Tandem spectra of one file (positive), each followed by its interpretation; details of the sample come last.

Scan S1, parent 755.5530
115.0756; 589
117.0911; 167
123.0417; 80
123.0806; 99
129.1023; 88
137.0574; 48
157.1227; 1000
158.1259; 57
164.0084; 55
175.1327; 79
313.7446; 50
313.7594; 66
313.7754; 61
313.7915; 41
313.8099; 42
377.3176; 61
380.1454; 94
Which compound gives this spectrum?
Ion formula probably C39H79O13+. Confidence 0.67. Eluted at 7.9 min.
Assigned peaks: m/z 115.0756 C6H11O2+ | m/z 117.0911 C6H13O2+ | m/z 123.0806 C8H11O+ | m/z 157.1227 C9H17O2+ | m/z 175.1327 C9H19O3+
Candidates, with the chance of each: C=CCOC(C)COC(C)COC(C)COC(C)COC(C)COC(C)COC(C)COC(C)COC(C)COC(C)COC(C)COC(C)CO as [M+H]+ (in silico) 0.07 | C=CCOCC(C)OCC(C)OCC(C)OCC(C)OCC(C)OCC(C)OCC(C)OCC(C)OCC(C)OCC(C)OCC(C)OCC(C)O as [M+H]+ (in silico) 0.06 | CC(O)COC(C)COC(C)COC(C)COC(C)COC(C)COC(C)COC(C)COC(C)COC(C)COC(C)COC(C)COC(C)CO as [M+H-H2O]+ 0.04 | something else 0.83

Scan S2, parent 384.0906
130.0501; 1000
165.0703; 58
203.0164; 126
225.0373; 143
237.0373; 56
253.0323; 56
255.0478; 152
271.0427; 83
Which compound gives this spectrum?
Losses from the precursor: C5H7NO3 to 255.0478. Candidate ion formulas, none certain: C20H18NO5S+ 0.75. Top candidate: [M+H]+ of C20H17NO5S. If C20H18NO5S+: fragment formulas: 271.0427 C15H11O3S+, 255.0478 C15H11O2S+, 253.0323 C15H9O2S+, 237.0373 C15H9OS+, 225.0373 C14H9OS+, 203.0164 C11H7O2S+, 165.0703 C13H9+, 130.0501 C5H8NO3+. Eluted at 5.9 min.

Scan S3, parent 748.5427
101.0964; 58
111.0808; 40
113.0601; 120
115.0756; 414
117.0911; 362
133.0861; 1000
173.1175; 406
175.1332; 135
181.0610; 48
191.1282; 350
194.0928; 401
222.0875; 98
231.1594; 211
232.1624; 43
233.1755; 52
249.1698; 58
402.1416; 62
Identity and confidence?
By mass alone: 173.1175 C9H17O3+, 133.0861 C6H13O3+, 117.0911 C6H13O2+, 115.0756 C6H11O2+, 113.0601 C6H9O2+, 101.0964 C6H13O+. Often a marker: 133.0861 (polyethylene glycol unit); isomers are possible. Eluted at 5.9 min.

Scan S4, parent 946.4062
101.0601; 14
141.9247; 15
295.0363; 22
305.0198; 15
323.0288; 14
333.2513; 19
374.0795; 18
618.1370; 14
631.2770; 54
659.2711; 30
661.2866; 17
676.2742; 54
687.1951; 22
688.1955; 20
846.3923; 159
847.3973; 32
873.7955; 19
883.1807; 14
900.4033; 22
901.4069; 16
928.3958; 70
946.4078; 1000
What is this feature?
Losses from the precursor: H2O to 928.3958, CH2O2 to 900.4033. By mass alone: 101.0601 C5H9O2+. Eluted at 5.9 min.

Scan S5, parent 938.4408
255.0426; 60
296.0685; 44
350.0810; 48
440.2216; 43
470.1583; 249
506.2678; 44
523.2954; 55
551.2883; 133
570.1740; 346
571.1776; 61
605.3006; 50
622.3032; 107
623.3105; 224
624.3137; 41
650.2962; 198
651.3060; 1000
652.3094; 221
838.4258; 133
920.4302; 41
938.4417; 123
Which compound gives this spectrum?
Ion formula probably C48H60N9O11+. Confidence 0.79. Eluted at 6.2 min.
Assigned peaks: m/z 838.4258 C44H56N9O8+ | m/z 920.4302 C48H58N9O10+ (loss of H2O) | m/z 938.4417 precursor

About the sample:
Organism or sample type: Streptomyces sp.
Acquired on: Q Exactive
Material: culture extract
Medium: ISP-2 agar
Method: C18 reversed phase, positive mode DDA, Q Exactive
Time: 14 days
Extract: methanol
Title: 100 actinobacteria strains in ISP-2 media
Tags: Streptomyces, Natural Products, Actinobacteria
